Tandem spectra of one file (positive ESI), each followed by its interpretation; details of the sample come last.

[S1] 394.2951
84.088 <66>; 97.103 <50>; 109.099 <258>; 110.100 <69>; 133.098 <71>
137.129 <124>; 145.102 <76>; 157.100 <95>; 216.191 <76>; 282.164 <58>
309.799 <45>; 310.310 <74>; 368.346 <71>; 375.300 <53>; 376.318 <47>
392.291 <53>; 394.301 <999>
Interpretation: Fragments with one fitting formula: 157.100 C12H13+, 145.102 C11H13+. Observed at 506 s.

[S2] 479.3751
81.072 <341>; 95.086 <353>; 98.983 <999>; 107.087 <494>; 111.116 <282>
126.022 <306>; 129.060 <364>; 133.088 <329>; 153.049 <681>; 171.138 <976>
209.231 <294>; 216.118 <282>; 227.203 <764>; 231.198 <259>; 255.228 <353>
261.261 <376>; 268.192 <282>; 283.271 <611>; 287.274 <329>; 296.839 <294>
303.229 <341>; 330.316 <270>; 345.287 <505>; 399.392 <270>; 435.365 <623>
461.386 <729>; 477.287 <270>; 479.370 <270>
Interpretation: Ion formula probably C29H51O5+. This scan alone may not settle the call. Much of the strong signal is not assigned to this ion. Observed at 509 s.

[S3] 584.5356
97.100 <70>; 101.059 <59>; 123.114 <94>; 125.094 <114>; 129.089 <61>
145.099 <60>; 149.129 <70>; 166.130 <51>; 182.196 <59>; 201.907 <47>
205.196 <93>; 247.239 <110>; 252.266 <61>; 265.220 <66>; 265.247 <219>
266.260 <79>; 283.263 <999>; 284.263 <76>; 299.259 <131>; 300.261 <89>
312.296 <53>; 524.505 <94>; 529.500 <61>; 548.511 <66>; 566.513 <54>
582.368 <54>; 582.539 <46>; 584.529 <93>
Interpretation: Ion formula probably C36H71O5+. What was isolated is the M+1 isotope of that ion. Confidence 0.67. Observed at 578 s.

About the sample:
Source: Homo sapiens
Mass spectrometer: maXis impact HD
Material: stool (fecal swab)
Method: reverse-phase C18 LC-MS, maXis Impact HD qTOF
Extract: 90% ethanol-water
Title: American Gut Phase 1 - Metabolomics
